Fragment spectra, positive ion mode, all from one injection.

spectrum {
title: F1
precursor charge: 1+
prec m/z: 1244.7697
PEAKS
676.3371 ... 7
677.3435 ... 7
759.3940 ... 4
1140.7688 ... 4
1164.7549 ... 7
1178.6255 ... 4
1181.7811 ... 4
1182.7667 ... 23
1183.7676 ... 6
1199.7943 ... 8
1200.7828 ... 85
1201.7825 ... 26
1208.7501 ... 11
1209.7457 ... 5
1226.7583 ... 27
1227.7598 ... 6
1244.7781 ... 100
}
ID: Losses from the precursor: H2O to 1226.7583, 2 H2O to 1208.7501, CO2 to 1200.7828. Retention time: 5.6 min.

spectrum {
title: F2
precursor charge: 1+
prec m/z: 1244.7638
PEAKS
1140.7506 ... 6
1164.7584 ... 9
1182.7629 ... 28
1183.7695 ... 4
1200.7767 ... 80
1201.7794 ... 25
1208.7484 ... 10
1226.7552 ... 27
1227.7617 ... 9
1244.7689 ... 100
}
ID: Losses from the precursor: H2O to 1226.7552, 2 H2O to 1208.7484, CO2 to 1200.7767. Retention time: 5.6 min.

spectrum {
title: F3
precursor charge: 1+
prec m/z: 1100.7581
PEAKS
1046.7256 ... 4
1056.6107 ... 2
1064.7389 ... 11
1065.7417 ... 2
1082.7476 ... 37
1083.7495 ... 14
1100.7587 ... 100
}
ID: Losses from the precursor: H2O to 1082.7476, 2 H2O to 1064.7389, 3 H2O to 1046.7256. Retention time: 5.7 min.

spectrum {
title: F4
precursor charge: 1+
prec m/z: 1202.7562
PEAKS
1098.7435 ... 7 [C58H104N3O16+ loss of C3H4O4]
1122.7434 ... 14 [C60H104N3O16+ loss of CH4O4]
1123.7451 ... 4
1139.7771 ... 4
1140.7534 ... 33 [C60H106N3O17+ loss of CH2O3]
1141.7563 ... 12
1157.7865 ... 15
1158.7654 ... 82 [C60H108N3O18+ loss of CO2]
1159.7671 ... 25
1166.7318 ... 13 [C61H104N3O18+ loss of 2 H2O]
1167.7333 ... 5
1184.7433 ... 34 [C61H106N3O19+ loss of H2O]
1185.7460 ... 9
1202.7546 ... 100 [C61H108N3O20+ (precursor)]
}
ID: Tentative composition C61H108N3O20+. Retention time: 5.7 min.

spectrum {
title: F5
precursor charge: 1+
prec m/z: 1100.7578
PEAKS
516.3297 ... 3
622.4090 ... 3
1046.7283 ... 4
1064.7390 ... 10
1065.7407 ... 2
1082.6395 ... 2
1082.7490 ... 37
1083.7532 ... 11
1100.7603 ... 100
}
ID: Losses from the precursor: H2O to 1082.7490, 2 H2O to 1064.7390, 3 H2O to 1046.7283. Retention time: 5.8 min.

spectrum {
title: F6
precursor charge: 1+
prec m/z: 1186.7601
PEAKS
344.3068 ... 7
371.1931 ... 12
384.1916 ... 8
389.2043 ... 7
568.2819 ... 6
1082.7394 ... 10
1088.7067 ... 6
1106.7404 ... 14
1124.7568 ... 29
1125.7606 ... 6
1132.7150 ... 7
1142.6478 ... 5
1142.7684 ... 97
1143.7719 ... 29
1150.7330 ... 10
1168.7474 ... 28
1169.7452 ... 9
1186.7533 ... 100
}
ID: Losses from the precursor: H2O to 1168.7474, CO2 to 1142.7684. Retention time: 5.7 min.

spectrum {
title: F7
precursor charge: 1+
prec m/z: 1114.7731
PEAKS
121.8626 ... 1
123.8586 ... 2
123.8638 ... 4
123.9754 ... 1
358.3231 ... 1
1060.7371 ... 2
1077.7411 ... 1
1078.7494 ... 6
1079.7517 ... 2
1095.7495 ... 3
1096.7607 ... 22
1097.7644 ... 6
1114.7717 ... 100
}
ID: Losses from the precursor: H2O to 1096.7607, 2 H2O to 1078.7494. Retention time: 5.6 min.

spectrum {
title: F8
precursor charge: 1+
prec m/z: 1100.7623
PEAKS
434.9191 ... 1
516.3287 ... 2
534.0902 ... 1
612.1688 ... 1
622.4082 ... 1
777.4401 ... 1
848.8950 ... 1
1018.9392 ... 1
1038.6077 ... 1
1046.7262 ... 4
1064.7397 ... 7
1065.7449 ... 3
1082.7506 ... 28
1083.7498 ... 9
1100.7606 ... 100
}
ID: Losses from the precursor: H2O to 1082.7506, 2 H2O to 1064.7397. Retention time: 5.7 min.

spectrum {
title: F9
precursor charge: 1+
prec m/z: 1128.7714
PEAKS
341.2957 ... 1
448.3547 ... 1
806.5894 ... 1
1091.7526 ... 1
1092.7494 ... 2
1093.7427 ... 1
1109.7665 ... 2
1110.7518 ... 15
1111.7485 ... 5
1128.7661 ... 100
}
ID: Losses from the precursor: NH3 to 1111.7485, 2 H2O to 1092.7494. Retention time: 5.6 min.

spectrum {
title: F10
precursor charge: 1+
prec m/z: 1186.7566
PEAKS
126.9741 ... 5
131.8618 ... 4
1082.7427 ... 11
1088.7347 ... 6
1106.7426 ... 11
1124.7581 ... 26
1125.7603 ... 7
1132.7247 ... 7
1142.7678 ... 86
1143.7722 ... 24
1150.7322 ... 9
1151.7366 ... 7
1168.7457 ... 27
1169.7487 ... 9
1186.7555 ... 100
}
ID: Losses from the precursor: H2O to 1168.7457, 2 H2O to 1150.7322, CO2 to 1142.7678. Retention time: 5.8 min.

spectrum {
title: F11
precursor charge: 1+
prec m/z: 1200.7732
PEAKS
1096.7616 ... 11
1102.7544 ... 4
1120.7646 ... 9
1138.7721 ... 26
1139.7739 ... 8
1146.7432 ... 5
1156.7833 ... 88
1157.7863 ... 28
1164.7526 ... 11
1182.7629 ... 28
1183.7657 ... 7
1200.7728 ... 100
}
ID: Losses from the precursor: H2O to 1182.7629, 2 H2O to 1164.7526, CO2 to 1156.7833. Retention time: 5.8 min.

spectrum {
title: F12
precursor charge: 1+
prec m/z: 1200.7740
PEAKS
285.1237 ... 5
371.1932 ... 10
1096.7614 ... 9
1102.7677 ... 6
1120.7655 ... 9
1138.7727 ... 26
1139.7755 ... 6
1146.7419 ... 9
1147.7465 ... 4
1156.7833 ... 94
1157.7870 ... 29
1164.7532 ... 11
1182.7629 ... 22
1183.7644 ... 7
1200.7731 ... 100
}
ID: Losses from the precursor: H2O to 1182.7629, 2 H2O to 1164.7532, CO2 to 1156.7833. Retention time: 5.6 min.

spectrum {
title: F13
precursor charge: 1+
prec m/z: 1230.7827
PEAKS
131.8665 ... 4
1126.7720 ... 10 [C60H108N3O16+ loss of C3H4O4]
1150.7722 ... 5 [C62H108N3O16+ loss of CH4O4]
1168.7826 ... 18 [C62H110N3O17+ loss of CH2O3]
1169.7899 ... 5
1185.7838 ... 4
1186.7935 ... 86 [C62H112N3O18+ loss of CO2]
1187.7972 ... 22
1194.7623 ... 5 [C63H108N3O18+ loss of 2 H2O]
1212.7720 ... 14 [C63H110N3O19+ loss of H2O]
1213.7727 ... 4
1230.7833 ... 100 [C63H112N3O20+ (precursor)]
}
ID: [M+H]+ of C63H111N3O20; a weak lead is Malolactomycin A, CN=C(NC)NCCCCCC=C(C)CC(C)C1OC(=O)C(C)C(O)C(C)=CCC(O)C(C)C(O)CC(O)C(C)C(O)CCC(C)C(O)CC2(O)OC(CC(OC(=O)CC(=O)O)CC(O)CC(O)CC(O)C(C)C(O)C=CC=CC1C)CC(O)C2O or something close to it. Retention time: 5.6 min.
Possible structures for C63H111N3O20 [M+H]+ (probability): Malolactomycin A, CN=C(NC)NCCCCCC=C(C)CC(C)C1OC(=O)C(C)C(O)C(C)=CCC(O)C(C)C(O)CC(O)C(C)C(O)CCC(C)C(O)CC2(O)OC(CC(OC(=O)CC(=O)O)CC(O)CC(O)CC(O)C(C)C(O)C=CC=CC1C)CC(O)C2O (28%) | Malolactomycin B, CN=C(NC)NCCCCCC=C(C)CC(C)C1OC(=O)C(C)C(O)C(C)=CCC(O)C(C)C(O)CC(O)C(C)C(O)CCC(C)C(O)CC2(O)OC(CC(O)CC(OC(=O)CC(=O)O)CC(O)CC(O)C(C)C(O)C=CC=CC1C)CC(O)C2O (11%) | CN=C(NC)NCCCCC=C(C)CC(C)C1OC(=O)C(C)C(O)C(C)=CCC(O)C(C)C(O)CC(O)C(C)C(O)CCCC(C)C(O)CC2(O)OC(CC(OC(=O)CC(=O)O)CC(O)CC(O)CC(O)C(C)C(O)C=CC=CC1C)CC(O)C2O (6%) | Antibiotic RK 634, CN=C(NC)NCCCCCC=C(C)CC(C)C1OC(=O)C(C)C(O)C(C)=CCC(O)C(C)C(O)CC(O)C(C)C(O)CCC(C)C(O)CC2OC(CC(OC(=O)CC(=O)O)CC(O)CC(O)C(O)C(C)C(O)C(O)C=CC=CC1C)CC(O)C2O (3%) | not listed (52%)

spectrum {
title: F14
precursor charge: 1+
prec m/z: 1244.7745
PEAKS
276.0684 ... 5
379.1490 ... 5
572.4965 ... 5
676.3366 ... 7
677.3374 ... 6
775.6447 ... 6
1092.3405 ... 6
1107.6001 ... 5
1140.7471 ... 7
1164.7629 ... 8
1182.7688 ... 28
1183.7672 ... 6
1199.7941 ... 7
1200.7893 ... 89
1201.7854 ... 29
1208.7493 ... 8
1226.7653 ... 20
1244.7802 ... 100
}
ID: Losses from the precursor: H2O to 1226.7653, CO2 to 1200.7893. Retention time: 5.6 min.

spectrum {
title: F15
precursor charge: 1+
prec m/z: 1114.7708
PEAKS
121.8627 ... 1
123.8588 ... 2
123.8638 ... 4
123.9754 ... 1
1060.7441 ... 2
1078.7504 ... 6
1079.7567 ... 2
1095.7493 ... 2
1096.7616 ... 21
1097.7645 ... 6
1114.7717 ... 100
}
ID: Losses from the precursor: H2O to 1096.7616, 2 H2O to 1078.7504. Retention time: 5.6 min.

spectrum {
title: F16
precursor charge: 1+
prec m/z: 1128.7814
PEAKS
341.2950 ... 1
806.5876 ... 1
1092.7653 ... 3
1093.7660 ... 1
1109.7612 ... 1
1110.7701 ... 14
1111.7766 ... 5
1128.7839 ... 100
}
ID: Losses from the precursor: H2O to 1110.7701, 2 H2O to 1092.7653. Retention time: 5.7 min.

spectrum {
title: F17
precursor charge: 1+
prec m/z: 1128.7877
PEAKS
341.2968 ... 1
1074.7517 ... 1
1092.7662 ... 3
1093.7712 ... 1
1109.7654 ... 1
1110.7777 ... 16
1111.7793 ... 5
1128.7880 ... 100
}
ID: Losses from the precursor: H2O to 1110.7777, 2 H2O to 1092.7662. Retention time: 5.8 min.

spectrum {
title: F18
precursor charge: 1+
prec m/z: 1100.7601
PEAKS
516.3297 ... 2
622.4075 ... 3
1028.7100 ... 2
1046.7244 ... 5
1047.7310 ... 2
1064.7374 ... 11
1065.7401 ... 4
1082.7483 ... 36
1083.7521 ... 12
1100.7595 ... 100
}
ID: Losses from the precursor: H2O to 1082.7483, 2 H2O to 1064.7374. Retention time: 5.8 min.

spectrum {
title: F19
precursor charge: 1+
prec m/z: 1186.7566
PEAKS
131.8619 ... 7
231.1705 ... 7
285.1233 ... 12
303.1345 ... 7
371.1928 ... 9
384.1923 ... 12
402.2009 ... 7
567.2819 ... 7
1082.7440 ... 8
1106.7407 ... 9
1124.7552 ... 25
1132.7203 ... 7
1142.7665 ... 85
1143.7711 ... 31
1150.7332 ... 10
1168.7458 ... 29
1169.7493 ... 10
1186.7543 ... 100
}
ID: Losses from the precursor: H2O to 1168.7458, 2 H2O to 1150.7332, CO2 to 1142.7665. Retention time: 5.6 min.

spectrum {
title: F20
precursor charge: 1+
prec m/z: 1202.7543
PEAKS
1098.7432 ... 8 [C58H104N3O16+ loss of C3H4O4]
1104.7325 ... 4
1122.7421 ... 14 [C60H104N3O16+ loss of CH4O4]
1123.7472 ... 5
1139.7738 ... 4
1140.7532 ... 36 [C60H106N3O17+ loss of CH2O3]
1141.7555 ... 11
1157.7869 ... 12
1158.7642 ... 81 [C60H108N3O18+ loss of CO2]
1159.7660 ... 25
1166.7313 ... 14 [C61H104N3O18+ loss of 2 H2O]
1167.7332 ... 5
1183.7650 ... 3
1184.7426 ... 35 [C61H106N3O19+ loss of H2O]
1185.7444 ... 11
1202.7540 ... 100 [C61H108N3O20+ (precursor)]
}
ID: Tentative composition C61H108N3O20+. Retention time: 5.7 min.

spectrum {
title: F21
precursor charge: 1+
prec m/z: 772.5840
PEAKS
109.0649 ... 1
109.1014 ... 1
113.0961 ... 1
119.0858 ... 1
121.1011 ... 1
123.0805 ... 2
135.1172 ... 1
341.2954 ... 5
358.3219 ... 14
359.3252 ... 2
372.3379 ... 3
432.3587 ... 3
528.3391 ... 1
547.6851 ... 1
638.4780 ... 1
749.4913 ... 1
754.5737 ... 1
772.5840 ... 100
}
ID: Losses from the precursor: H2O to 754.5737. Low-mass fragments fit 135.1172 C10H15+, 121.1011 C9H13+, 119.0858 C9H11+, 109.1014 C8H13+, 109.0649 C7H9O+. Retention time: 5.8 min.

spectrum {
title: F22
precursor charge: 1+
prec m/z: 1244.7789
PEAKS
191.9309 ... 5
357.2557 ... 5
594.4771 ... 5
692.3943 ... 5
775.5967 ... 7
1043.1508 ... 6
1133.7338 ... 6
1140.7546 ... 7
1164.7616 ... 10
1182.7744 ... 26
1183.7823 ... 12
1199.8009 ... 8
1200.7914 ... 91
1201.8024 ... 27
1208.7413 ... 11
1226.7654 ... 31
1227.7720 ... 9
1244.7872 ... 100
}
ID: Losses from the precursor: H2O to 1226.7654, CO2 to 1200.7914. Retention time: 5.6 min.

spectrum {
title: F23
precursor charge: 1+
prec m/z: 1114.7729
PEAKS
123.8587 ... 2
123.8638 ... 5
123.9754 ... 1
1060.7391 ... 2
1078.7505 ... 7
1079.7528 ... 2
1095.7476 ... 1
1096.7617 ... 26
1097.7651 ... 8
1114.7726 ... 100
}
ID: Losses from the precursor: H2O to 1096.7617, 2 H2O to 1078.7505. Retention time: 5.7 min.

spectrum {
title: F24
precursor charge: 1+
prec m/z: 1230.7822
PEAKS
1126.7747 ... 10 [C60H108N3O16+ loss of C3H4O4]
1150.7614 ... 5
1168.7836 ... 23 [C62H110N3O17+ loss of CH2O3]
1169.7888 ... 6
1185.7864 ... 7
1186.7939 ... 92 [C62H112N3O18+ loss of CO2]
1187.7990 ... 25
1194.7587 ... 4 [C63H108N3O18+ loss of 2 H2O]
1212.7714 ... 17 [C63H110N3O19+ loss of H2O]
1213.7712 ... 4
1230.7837 ... 100 [C63H112N3O20+ (precursor)]
}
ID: [M+H]+ of C63H111N3O20; a weak lead is Malolactomycin A, CN=C(NC)NCCCCCC=C(C)CC(C)C1OC(=O)C(C)C(O)C(C)=CCC(O)C(C)C(O)CC(O)C(C)C(O)CCC(C)C(O)CC2(O)OC(CC(OC(=O)CC(=O)O)CC(O)CC(O)CC(O)C(C)C(O)C=CC=CC1C)CC(O)C2O or something close to it. Retention time: 5.7 min.
Possible structures for C63H111N3O20 [M+H]+ (probability): Malolactomycin A, CN=C(NC)NCCCCCC=C(C)CC(C)C1OC(=O)C(C)C(O)C(C)=CCC(O)C(C)C(O)CC(O)C(C)C(O)CCC(C)C(O)CC2(O)OC(CC(OC(=O)CC(=O)O)CC(O)CC(O)CC(O)C(C)C(O)C=CC=CC1C)CC(O)C2O (28%) | Malolactomycin B, CN=C(NC)NCCCCCC=C(C)CC(C)C1OC(=O)C(C)C(O)C(C)=CCC(O)C(C)C(O)CC(O)C(C)C(O)CCC(C)C(O)CC2(O)OC(CC(O)CC(OC(=O)CC(=O)O)CC(O)CC(O)C(C)C(O)C=CC=CC1C)CC(O)C2O (11%) | CN=C(NC)NCCCCC=C(C)CC(C)C1OC(=O)C(C)C(O)C(C)=CCC(O)C(C)C(O)CC(O)C(C)C(O)CCCC(C)C(O)CC2(O)OC(CC(OC(=O)CC(=O)O)CC(O)CC(O)CC(O)C(C)C(O)C=CC=CC1C)CC(O)C2O (6%) | Antibiotic RK 634, CN=C(NC)NCCCCCC=C(C)CC(C)C1OC(=O)C(C)C(O)C(C)=CCC(O)C(C)C(O)CC(O)C(C)C(O)CCC(C)C(O)CC2OC(CC(OC(=O)CC(=O)O)CC(O)CC(O)C(O)C(C)C(O)C(O)C=CC=CC1C)CC(O)C2O (3%) | not listed (52%)

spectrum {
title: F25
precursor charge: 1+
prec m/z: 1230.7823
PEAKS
131.8664 ... 4
1126.7728 ... 9 [C60H108N3O16+ loss of C3H4O4]
1150.7728 ... 5 [C62H108N3O16+ loss of CH4O4]
1168.7830 ... 20 [C62H110N3O17+ loss of CH2O3]
1169.7872 ... 6
1186.7937 ... 85 [C62H112N3O18+ loss of CO2]
1187.7969 ... 22
1194.7612 ... 6 [C63H108N3O18+ loss of 2 H2O]
1212.7726 ... 14 [C63H110N3O19+ loss of H2O]
1213.7759 ... 5
1230.7836 ... 100 [C63H112N3O20+ (precursor)]
}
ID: [M+H]+ of C63H111N3O20; a weak lead is Malolactomycin A, CN=C(NC)NCCCCCC=C(C)CC(C)C1OC(=O)C(C)C(O)C(C)=CCC(O)C(C)C(O)CC(O)C(C)C(O)CCC(C)C(O)CC2(O)OC(CC(OC(=O)CC(=O)O)CC(O)CC(O)CC(O)C(C)C(O)C=CC=CC1C)CC(O)C2O or something close to it. Retention time: 5.6 min.
Possible structures for C63H111N3O20 [M+H]+ (probability): Malolactomycin A, CN=C(NC)NCCCCCC=C(C)CC(C)C1OC(=O)C(C)C(O)C(C)=CCC(O)C(C)C(O)CC(O)C(C)C(O)CCC(C)C(O)CC2(O)OC(CC(OC(=O)CC(=O)O)CC(O)CC(O)CC(O)C(C)C(O)C=CC=CC1C)CC(O)C2O (28%) | Malolactomycin B, CN=C(NC)NCCCCCC=C(C)CC(C)C1OC(=O)C(C)C(O)C(C)=CCC(O)C(C)C(O)CC(O)C(C)C(O)CCC(C)C(O)CC2(O)OC(CC(O)CC(OC(=O)CC(=O)O)CC(O)CC(O)C(C)C(O)C=CC=CC1C)CC(O)C2O (11%) | CN=C(NC)NCCCCC=C(C)CC(C)C1OC(=O)C(C)C(O)C(C)=CCC(O)C(C)C(O)CC(O)C(C)C(O)CCCC(C)C(O)CC2(O)OC(CC(OC(=O)CC(=O)O)CC(O)CC(O)CC(O)C(C)C(O)C=CC=CC1C)CC(O)C2O (6%) | Antibiotic RK 634, CN=C(NC)NCCCCCC=C(C)CC(C)C1OC(=O)C(C)C(O)C(C)=CCC(O)C(C)C(O)CC(O)C(C)C(O)CCC(C)C(O)CC2OC(CC(OC(=O)CC(=O)O)CC(O)CC(O)C(O)C(C)C(O)C(O)C=CC=CC1C)CC(O)C2O (3%) | not listed (52%)

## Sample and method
Source: Streptomyces sp.
Acquired on: Q Exactive
Medium: ISP-2 agar
Time: 14 days
Method: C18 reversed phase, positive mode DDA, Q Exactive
Extract: methanol
Material: culture extract
Project: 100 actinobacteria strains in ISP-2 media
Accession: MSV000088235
